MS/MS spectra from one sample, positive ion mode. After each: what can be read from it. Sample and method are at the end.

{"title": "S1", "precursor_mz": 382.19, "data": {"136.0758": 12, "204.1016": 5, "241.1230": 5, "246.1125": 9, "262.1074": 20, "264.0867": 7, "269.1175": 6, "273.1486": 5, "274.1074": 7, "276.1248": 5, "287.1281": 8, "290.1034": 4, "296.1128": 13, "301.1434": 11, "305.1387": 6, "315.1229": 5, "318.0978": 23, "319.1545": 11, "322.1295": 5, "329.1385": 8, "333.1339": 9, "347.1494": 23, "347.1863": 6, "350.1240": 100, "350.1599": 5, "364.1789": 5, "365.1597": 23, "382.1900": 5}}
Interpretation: Reads as metal adduct ion. Elutes at 6.2 min.

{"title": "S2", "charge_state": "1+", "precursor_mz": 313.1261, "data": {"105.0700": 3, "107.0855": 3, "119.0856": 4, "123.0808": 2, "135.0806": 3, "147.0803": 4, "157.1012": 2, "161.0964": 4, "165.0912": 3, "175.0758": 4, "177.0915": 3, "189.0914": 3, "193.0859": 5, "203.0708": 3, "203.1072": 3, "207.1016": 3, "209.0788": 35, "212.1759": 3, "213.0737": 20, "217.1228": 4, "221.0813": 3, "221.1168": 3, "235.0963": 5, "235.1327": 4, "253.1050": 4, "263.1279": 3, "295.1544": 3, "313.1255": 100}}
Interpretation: Low-mass fragments fit 157.1012 C12H13+, 147.0803 C10H11O+, 135.0806 C9H11O+, 123.0808 C8H11O+, 119.0856 C9H11+, 107.0855 C8H11+, 105.0700 C8H9+. No formula scored well. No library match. Elutes at 6.2 min.

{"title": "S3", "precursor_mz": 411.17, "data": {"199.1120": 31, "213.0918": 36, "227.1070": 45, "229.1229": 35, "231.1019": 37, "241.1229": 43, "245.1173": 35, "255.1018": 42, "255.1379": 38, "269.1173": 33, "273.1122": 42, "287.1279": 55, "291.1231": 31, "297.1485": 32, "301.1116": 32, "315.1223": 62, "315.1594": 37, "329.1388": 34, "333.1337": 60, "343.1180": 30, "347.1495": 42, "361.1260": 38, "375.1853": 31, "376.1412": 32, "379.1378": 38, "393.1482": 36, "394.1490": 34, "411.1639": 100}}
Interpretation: Reads as calcium adduct ion (CaC16H34NO6Cl+). Elutes at 6.1 min.

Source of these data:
Source given for the study: environmental samples
MS platform: Q Exactive
Setting: coral reef, Moorea
Extract: solid-phase extraction (PPL)
Material: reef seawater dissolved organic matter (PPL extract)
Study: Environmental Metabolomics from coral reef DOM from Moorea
